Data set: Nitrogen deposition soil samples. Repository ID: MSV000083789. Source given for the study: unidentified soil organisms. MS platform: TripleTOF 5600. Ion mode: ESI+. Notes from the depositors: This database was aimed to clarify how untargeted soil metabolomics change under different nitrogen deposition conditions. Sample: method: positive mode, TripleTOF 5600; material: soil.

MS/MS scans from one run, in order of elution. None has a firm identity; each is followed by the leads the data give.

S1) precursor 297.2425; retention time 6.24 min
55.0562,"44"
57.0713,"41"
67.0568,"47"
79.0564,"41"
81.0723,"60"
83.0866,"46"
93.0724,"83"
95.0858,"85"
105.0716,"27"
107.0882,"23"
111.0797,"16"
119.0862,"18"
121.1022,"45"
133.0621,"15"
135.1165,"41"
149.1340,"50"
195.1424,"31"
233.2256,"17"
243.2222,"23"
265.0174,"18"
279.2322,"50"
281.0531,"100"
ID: Ion formula C18H33O3+; adduct and structure open. Some main peaks are unassigned, so the spectrum may be mixed.

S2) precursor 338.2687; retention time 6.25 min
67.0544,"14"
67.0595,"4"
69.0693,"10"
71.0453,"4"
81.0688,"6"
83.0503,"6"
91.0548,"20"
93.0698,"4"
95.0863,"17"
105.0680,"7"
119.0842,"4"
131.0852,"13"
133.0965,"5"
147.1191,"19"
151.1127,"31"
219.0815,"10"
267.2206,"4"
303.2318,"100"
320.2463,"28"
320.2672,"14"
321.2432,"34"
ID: Neutral losses: NH3 to 321.2432, H2O + NH3 to 303.2318. Candidate ion formulas, none certain: C20H36NO3+ (64% of fragment height). Assuming C20H36NO3+: main product ions: 321.2432 C20H33O3+, 303.2318 C20H31O2+, 151.1127 C10H15O+, 131.0852 C10H11+, 95.0863 C7H11+, 93.0698 C7H9+, 91.0548 C7H7+, 83.0503 C5H7O+, 81.0688 C6H9+, 69.0693 C5H9+, 67.0544 C5H7+. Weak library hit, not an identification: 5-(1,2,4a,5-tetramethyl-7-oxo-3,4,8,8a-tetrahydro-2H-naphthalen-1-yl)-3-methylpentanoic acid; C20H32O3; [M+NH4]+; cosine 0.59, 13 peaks.

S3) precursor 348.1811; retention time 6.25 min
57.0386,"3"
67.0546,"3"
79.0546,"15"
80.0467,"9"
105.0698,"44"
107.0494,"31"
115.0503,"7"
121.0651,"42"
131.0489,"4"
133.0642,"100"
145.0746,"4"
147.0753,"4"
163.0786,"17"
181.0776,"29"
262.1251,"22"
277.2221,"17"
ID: Ion formula C19H26NO5+; adduct and structure open. This scan alone may not settle the call. (p = 0.92).
Peak assignments: 262.1251 C18H16NO+ (CH10O4 lost); 133.0642 C9H9O+; 121.0651 C8H9O+; 107.0494 C7H7O+; 105.0698 C8H9+; 79.0546 C6H7+

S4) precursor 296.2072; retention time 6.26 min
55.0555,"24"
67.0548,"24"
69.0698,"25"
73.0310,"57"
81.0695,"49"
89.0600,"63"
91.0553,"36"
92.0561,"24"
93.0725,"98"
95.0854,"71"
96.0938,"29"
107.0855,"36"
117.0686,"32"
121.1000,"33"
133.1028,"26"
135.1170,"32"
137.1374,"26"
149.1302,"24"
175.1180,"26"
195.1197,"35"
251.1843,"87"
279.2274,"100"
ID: Neutral losses: CH3NO to 251.1843. By mass alone: 91.0553 C7H7+, 89.0600 C4H9O2+, 69.0698 C5H9+, 67.0548 C5H7+, 55.0555 C4H7+. Commonly read as 91.0553 (benzyl or tropylium), 89.0600 (polyethylene glycol unit), though other structures fit. No confident formula. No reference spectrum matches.

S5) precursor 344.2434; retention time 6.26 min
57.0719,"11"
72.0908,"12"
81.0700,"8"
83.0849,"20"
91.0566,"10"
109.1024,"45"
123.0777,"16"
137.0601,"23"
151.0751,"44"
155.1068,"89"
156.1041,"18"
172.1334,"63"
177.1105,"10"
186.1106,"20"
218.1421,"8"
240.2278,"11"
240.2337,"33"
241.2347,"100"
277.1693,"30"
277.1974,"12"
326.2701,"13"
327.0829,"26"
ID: Tentative composition C18H34NO5+. (p = 0.57).
Peak assignments: 240.2337 C15H30NO+; 172.1334 C9H18NO2+; 155.1068 C9H15O2+; 151.0751 C9H11O2+; 137.0601 C8H9O2+; 109.1024 C8H13+; 83.0849 C6H11+; 81.0700 C6H9+

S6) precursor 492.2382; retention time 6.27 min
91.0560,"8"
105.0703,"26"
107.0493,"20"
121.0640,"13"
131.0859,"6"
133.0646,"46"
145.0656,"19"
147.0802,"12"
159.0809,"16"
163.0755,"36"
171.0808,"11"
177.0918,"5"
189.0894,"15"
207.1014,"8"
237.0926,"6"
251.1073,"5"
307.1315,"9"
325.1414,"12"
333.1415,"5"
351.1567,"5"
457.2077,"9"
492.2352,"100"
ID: C29H34NO6+; most likely C29H30O6 as [M+NH4]+. No structure assigned. (p = 0.94).
Peak assignments: 492.2352 precursor; 351.1567 C22H23O4+; 325.1414 C20H21O4+; 307.1315 C20H19O3+; 251.1073 C17H15O2+; 237.0926 C16H13O2+; 207.1014 C12H15O3+; 177.0918 C11H13O2+; 171.0808 C12H11O+; 163.0755 C10H11O2+; 159.0809 C11H11O+; 147.0802 C10H11O+; 145.0656 C10H9O+; 133.0646 C9H9O+; 131.0859 C10H11+; 121.0640 C8H9O+; 107.0493 C7H7O+; 105.0703 C8H9+; 91.0560 C7H7+
Possible structures for C29H30O6 [M+NH4]+ (probability): c1ccc(OCC2CO2)c(Cc2cccc(Cc3ccccc3OCC3CO3)c2OCC2CO2)c1, p=0.09; CC(c1ccc(OCC2CO2)cc1)(c1ccc(OCC2CO2)cc1)c1ccc(OCC2CO2)cc1, p=0.06; c1cc(OCC2CO2)ccc1Cc1ccc(Cc2ccc(OCC3CO3)cc2)c(OCC2CO2)c1, p=0.04; something else, p=0.81

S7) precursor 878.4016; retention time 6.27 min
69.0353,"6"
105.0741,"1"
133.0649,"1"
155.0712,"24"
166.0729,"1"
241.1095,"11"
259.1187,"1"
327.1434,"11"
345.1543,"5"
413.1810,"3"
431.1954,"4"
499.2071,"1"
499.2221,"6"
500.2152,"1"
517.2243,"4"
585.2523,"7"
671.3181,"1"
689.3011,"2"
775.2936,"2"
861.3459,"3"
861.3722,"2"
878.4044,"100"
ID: C40H64NO20+; most likely C40H60O20 as [M+NH4]+. No structure assigned. (p = 0.72).
Peak assignments: 878.4044 precursor; 861.3722 C40H61O20+ (NH3 lost); 689.3011 C32H49O16+; 671.3181 C29H51O17+; 585.2523 C28H41O13+; 517.2243 C24H37O12+; 499.2221 C24H35O11+; 413.1810 C20H29O9+; 345.1543 C16H25O8+; 327.1434 C16H23O7+; 241.1095 C12H17O5+; 155.0712 C8H11O3+; 133.0649 C9H9O+
Possible structures for C40H60O20 [M+NH4]+ (probability): CC1CC(=O)OC(C)CC(=O)OC(C)CC(=O)OC(C)CC(=O)OC(C)CC(=O)OC(C)CC(=O)OC(C)CC(=O)OC(C)CC(=O)OC(C)CC(=O)OC(C)CC(=O)O1 (in silico), p=0.19; something else, p=0.81

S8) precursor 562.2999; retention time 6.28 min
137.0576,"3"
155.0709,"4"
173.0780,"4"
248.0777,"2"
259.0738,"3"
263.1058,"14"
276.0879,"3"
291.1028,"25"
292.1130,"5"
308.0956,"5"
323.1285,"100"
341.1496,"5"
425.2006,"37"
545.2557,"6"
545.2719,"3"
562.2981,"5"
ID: Tentative composition C30H44NO9+. Some main peaks are unassigned, so the spectrum may be mixed.

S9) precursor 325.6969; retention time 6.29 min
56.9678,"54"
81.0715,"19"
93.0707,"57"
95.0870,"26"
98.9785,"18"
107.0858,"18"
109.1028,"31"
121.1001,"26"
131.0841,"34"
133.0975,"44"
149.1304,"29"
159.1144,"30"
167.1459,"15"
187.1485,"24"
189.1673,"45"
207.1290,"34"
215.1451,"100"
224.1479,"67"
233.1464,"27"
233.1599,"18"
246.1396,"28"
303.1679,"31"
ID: By mass alone: 109.1028 C8H13+, 107.0858 C8H11+, 95.0870 C7H11+, 93.0707 C7H9+, 81.0715 C6H9+. No confident formula. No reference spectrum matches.

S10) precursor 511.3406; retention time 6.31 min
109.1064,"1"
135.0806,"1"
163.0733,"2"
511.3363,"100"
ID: Tentative composition C30H48NaO5+. (p = 0.90).
Peak assignments: 511.3363 precursor; 163.0733 C8H12NaO2+; 135.0806 C9H11O+
Possible structures for C30H48O5 [M+Na]+ (probability): CCC1(C)C(C)(CC)C12COC(C(C)(C)COC(=O)CCc1cc(C)c(O)c(C(C)(C)C)c1)OC2, p=0.08; CC1(C)CCCC2(C)C1CCC(C)(O)C2CCC(=CCC(O)c1ccoc1)COC1CCCCO1, p=0.04; something else, p=0.88

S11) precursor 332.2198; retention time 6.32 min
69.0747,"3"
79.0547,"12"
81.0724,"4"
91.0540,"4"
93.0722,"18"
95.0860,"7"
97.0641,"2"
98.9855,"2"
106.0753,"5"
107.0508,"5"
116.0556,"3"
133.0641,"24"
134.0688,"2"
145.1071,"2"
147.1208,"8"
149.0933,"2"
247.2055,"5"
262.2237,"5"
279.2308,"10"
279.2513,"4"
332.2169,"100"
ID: By mass alone: 95.0860 C7H11+, 79.0547 C6H7+. No confident formula. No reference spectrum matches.

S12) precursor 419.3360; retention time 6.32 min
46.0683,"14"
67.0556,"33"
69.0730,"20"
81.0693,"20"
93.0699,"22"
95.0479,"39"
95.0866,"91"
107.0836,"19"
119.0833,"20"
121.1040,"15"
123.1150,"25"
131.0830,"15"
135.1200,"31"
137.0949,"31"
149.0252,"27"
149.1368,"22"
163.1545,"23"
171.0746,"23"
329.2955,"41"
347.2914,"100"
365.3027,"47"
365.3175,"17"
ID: Tentative composition C23H47O6+. This scan alone may not settle the call.

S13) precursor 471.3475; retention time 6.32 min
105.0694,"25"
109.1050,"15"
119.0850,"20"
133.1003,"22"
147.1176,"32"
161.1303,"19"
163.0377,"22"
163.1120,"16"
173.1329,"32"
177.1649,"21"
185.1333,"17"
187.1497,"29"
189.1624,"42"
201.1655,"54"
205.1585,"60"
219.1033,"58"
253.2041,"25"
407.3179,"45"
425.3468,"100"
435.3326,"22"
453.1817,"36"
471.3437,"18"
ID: Ion formula C30H47O4+; adduct and structure open. Class: Prenol lipids. (p = 1.00).
Peak assignments: 471.3437 precursor; 407.3179 C25H43O4+ (C5H4 lost); 219.1033 C13H15O3+; 205.1585 C14H21O+; 201.1655 C15H21+; 187.1497 C14H19+; 185.1333 C14H17+; 177.1649 C13H21+; 173.1329 C13H17+; 163.1120 C11H15O+; 147.1176 C11H15+; 133.1003 C10H13+; 119.0850 C9H11+; 105.0694 C8H9+

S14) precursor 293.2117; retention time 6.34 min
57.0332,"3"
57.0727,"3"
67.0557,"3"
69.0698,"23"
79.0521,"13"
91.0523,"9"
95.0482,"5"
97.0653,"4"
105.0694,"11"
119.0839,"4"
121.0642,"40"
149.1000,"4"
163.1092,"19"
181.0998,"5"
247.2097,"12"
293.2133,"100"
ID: Tentative composition C18H29O3+. (p = 0.87).
Peak assignments: 293.2133 precursor; 121.0642 C8H9O+; 105.0694 C8H9+; 97.0653 C6H9O+; 95.0482 C6H7O+; 69.0698 C5H9+; 67.0557 C5H7+; 57.0332 C3H5O+

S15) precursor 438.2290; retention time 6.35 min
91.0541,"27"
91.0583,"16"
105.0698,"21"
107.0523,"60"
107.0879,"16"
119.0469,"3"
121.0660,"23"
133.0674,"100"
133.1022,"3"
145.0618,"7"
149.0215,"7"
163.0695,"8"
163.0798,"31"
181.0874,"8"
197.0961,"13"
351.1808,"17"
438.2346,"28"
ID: Tentative composition C26H32NO5+. This scan alone may not settle the call.

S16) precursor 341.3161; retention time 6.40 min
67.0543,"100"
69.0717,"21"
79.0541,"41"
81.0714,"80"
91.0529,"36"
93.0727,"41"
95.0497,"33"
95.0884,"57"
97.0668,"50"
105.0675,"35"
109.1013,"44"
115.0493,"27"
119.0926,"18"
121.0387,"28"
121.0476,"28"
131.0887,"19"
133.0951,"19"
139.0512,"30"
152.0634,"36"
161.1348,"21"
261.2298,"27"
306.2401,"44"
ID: Tentative composition C20H41N2O2+. Another ion of the same compound would help confirm this.

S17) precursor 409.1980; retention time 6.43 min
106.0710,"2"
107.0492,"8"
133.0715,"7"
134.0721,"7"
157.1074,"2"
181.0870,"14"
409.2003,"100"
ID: Tentative composition C23H30NaO5+. Another ion of the same compound would help confirm this. (p = 0.90).
Peak assignments: 409.2003 precursor; 181.0870 C10H13O3+; 107.0492 C7H7O+

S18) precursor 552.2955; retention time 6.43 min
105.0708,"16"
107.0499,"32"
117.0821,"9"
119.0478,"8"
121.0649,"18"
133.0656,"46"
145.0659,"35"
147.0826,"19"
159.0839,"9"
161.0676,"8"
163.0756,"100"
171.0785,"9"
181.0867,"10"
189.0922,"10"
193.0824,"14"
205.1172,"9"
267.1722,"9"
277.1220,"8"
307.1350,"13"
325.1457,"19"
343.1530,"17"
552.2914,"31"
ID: Tentative composition C32H42NO7+. This scan alone may not settle the call. (p = 0.77).
Peak assignments: 552.2914 precursor; 343.1530 C20H23O5+; 325.1457 C20H21O4+; 307.1350 C20H19O3+; 277.1220 C19H17O2+; 189.0922 C12H13O2+; 181.0867 C10H13O3+; 163.0756 C10H11O2+; 145.0659 C10H9O+; 133.0656 C9H9O+; 121.0649 C8H9O+; 107.0499 C7H7O+; 105.0708 C8H9+

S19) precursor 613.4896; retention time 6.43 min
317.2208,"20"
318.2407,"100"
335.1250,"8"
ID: Tentative composition C36H66N2NaO4+. Another ion of the same compound would help confirm this. (p = 0.74)

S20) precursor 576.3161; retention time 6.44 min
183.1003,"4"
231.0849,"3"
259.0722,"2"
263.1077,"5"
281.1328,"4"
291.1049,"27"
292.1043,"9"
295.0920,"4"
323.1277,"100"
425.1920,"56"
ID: Tentative composition C31H46NO9+. Some main peaks are unassigned, so the spectrum may be mixed.

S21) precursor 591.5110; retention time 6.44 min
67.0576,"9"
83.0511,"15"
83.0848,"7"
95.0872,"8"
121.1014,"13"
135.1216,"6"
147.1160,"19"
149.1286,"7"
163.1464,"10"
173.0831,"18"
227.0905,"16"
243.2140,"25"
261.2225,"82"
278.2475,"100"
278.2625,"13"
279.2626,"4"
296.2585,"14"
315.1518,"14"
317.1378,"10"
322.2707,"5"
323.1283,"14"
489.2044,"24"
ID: Tentative composition C36H67N2O4+. This scan alone may not settle the call. (p = 0.75).
Peak assignments: 296.2585 C18H34NO2+; 278.2475 C18H32NO+; 261.2225 C18H29O+; 149.1286 C6H17N2O2+; 147.1160 C11H15+; 121.1014 C9H13+; 95.0872 C7H11+; 83.0848 C6H11+

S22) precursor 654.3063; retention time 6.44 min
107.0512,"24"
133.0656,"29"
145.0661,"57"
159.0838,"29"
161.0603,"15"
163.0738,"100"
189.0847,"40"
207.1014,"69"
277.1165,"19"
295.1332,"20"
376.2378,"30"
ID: Tentative composition C39H44NO8+. This scan alone may not settle the call. (p = 0.72).
Peak assignments: 295.1332 C19H19O3+; 207.1014 C12H15O3+; 161.0603 C10H9O2+; 145.0661 C10H9O+; 133.0656 C9H9O+
